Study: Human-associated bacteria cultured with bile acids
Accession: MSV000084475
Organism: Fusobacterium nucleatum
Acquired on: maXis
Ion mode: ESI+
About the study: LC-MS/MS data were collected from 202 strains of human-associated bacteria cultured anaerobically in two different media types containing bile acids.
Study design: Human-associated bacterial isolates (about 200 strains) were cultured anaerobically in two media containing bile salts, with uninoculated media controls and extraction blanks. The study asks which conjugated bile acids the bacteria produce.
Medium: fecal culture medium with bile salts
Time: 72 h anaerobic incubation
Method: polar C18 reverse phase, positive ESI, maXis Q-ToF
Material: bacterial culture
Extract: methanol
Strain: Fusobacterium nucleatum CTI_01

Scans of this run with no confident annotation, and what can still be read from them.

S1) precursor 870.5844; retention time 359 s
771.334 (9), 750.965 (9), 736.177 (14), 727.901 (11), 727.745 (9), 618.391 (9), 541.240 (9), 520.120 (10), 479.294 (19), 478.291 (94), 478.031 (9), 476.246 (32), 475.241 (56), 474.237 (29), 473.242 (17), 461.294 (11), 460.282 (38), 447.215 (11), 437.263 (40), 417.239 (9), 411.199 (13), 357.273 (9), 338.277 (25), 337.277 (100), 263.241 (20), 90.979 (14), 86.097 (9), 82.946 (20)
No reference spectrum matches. No confident formula. By mass alone: 86.097 C5H12N+.

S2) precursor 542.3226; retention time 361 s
542.317 (5, C26H50NNaO7P+ precursor), 517.242 (10), 499.234 (17), 485.255 (6), 484.254 (36), 483.250 (100, C23H41NaO7P+), 472.250 (6), 471.117 (5), 467.272 (5), 449.248 (4), 437.258 (11), 415.282 (7), 378.817 (4), 354.653 (5), 337.278 (17, C24H35N+•), 302.007 (5), 189.169 (5), 146.981 (33, C2H5NaO4P+), 104.107 (64, C5H14NO+), 99.084 (4), 86.097 (18, C5H12N+)
C26H50NNaO7P+; most likely C26H50NO7P as [M+Na]+. No structure assigned.

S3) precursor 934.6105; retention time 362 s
544.330 (4), 543.322 (45), 542.321 (100), 484.251 (9), 483.248 (41), 461.218 (4, C25H33O8+), 105.112 (5), 104.108 (15, C5H14NO+)
Best ion formula, uncertain: C50H90NNaO11P+. This ion alone may not settle the call.

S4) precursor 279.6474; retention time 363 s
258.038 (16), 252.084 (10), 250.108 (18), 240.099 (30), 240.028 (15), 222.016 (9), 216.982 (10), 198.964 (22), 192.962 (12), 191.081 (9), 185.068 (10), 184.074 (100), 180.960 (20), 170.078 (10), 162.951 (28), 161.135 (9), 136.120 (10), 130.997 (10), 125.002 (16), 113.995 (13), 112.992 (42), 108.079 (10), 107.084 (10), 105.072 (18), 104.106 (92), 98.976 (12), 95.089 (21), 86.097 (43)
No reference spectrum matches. No confident formula.

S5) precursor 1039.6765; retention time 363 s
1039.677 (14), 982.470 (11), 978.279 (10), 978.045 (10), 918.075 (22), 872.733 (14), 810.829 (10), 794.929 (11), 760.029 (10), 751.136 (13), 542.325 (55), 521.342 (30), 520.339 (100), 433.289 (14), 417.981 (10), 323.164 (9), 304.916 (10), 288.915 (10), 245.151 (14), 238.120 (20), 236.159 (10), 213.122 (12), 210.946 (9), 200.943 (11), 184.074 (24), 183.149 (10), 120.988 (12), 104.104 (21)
Best ion formula, uncertain: C52H101N2O14P2+. This scan alone may not settle the call. Much of the strong signal is not assigned to this ion.

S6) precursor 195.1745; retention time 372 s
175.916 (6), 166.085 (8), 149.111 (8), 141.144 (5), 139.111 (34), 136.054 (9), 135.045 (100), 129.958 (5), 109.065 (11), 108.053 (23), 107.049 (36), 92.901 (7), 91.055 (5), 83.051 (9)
C13H23O+; most likely C13H22O as [M+H]+. No structure assigned. Much of the strong signal is not assigned to this ion.

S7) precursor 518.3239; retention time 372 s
518.324 (11, C24H50NNaO7P+ precursor), 516.289 (5), 460.250 (24), 459.247 (100, C21H41NaO7P+), 449.257 (5), 408.217 (4), 381.155 (7), 350.279 (5), 337.278 (8), 314.284 (4, C22H36N+), 313.271 (29), 313.147 (4), 251.046 (4), 240.104 (5), 191.043 (5), 184.071 (44), 164.994 (4), 146.983 (27), 106.114 (9), 105.035 (5), 104.108 (76), 86.096 (14, C5H12N+)
Likely the lipid LPC 16:0 (C24H50NO7P, [M+Na]+). This scan alone may not settle the call.

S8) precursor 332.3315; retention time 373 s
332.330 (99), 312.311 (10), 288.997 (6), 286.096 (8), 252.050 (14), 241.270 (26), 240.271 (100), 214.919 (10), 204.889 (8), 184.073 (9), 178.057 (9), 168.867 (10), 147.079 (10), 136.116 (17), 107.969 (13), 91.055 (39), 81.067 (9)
The ion is C23H42N+. This scan alone may not settle the call.

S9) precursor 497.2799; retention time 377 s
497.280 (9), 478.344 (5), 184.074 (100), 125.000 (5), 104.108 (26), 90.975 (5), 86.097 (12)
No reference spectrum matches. No confident formula. By mass alone: 104.108 C5H14NO+, 86.097 C5H12N+. Possible markers: 104.108 (choline).

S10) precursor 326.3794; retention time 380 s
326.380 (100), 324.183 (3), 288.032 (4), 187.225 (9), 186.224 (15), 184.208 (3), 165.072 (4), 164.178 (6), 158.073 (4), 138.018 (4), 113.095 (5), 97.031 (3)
Best ion formula, uncertain: C22H48N+.

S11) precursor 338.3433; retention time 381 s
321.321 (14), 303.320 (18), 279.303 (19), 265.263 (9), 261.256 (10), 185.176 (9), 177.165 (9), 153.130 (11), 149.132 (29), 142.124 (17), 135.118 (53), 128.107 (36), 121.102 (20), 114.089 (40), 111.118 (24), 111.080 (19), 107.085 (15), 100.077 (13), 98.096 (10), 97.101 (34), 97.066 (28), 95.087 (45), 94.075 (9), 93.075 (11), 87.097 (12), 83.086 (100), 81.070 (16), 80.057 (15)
The ion is C22H44NO+. This scan alone may not settle the call.

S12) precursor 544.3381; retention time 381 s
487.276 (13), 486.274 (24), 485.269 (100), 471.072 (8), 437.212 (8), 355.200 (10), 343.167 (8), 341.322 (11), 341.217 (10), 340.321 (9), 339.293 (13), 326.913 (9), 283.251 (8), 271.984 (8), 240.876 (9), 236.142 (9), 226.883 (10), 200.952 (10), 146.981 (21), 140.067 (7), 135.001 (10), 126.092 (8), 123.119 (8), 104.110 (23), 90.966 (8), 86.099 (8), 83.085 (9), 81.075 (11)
Best ion formula, uncertain: C26H52NNaO7P+.

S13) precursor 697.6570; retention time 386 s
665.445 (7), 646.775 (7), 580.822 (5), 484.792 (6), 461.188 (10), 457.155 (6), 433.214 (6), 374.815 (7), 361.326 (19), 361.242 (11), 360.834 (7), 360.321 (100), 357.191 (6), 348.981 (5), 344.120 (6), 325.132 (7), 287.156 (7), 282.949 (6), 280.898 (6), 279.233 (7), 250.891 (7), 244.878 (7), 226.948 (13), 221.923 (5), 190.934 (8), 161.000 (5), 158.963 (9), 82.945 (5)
The ion is C44H86N2NaO2+. This scan alone may not settle the call.

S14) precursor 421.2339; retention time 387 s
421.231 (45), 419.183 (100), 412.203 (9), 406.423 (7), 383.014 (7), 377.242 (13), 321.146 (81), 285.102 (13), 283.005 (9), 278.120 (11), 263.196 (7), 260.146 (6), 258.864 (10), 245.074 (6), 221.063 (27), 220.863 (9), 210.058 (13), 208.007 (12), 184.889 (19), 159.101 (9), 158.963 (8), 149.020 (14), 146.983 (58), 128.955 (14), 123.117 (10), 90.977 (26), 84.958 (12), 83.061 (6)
Best ion formula, uncertain: C18H39NaO7P+.

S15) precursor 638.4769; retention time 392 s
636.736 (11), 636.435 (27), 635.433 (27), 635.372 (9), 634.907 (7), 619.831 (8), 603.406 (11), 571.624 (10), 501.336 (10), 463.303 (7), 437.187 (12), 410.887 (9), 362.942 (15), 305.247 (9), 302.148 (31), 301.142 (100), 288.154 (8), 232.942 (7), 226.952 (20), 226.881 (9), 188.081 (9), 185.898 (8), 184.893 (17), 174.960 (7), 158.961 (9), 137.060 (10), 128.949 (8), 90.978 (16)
Best ion formula, uncertain: C33H69NO8P+. This scan alone may not settle the call. Much of the strong signal is not assigned to this ion.

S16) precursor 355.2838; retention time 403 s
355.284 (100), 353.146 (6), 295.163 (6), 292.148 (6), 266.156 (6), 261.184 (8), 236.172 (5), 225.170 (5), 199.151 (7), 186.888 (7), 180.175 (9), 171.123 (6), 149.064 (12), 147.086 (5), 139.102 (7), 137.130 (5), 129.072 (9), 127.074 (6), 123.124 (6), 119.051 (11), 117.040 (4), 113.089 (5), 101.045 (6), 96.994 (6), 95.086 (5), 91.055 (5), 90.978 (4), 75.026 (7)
Best ion formula, uncertain: C21H39O4+. This scan alone may not settle the call.

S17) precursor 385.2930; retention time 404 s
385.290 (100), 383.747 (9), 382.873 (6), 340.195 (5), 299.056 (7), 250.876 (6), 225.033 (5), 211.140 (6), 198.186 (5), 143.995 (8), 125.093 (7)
Reads as siloxane background ion. This scan alone may not settle the call.

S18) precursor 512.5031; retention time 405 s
512.503 (28, C32H66NO3+ precursor), 509.372 (5), 312.300 (7), 311.292 (8), 285.270 (6), 284.266 (14), 283.263 (58, C18H35O2+), 257.262 (9), 256.263 (100, C16H34NO+), 228.231 (11), 184.889 (9), 128.955 (11), 102.093 (6), 90.978 (10)
The ion is C32H66NO3+. This scan alone may not settle the call.

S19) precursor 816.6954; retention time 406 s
804.377 (7), 612.999 (5), 584.865 (5), 540.905 (5), 534.892 (8), 530.860 (6), 500.153 (12), 481.217 (4), 473.834 (5), 414.764 (5), 353.003 (5), 336.931 (11), 318.847 (5), 306.897 (6), 250.182 (5), 247.090 (5), 239.097 (5), 226.958 (14), 206.908 (6), 200.949 (7), 184.073 (100, C5H15NO4P+), 169.049 (6), 164.921 (5), 163.035 (5), 158.965 (12), 124.997 (17, C4HN2O3+), 90.977 (6), 86.095 (5)
C46H95N3O6P+; most likely C46H91N2O6P as [M+NH4]+. No structure assigned.
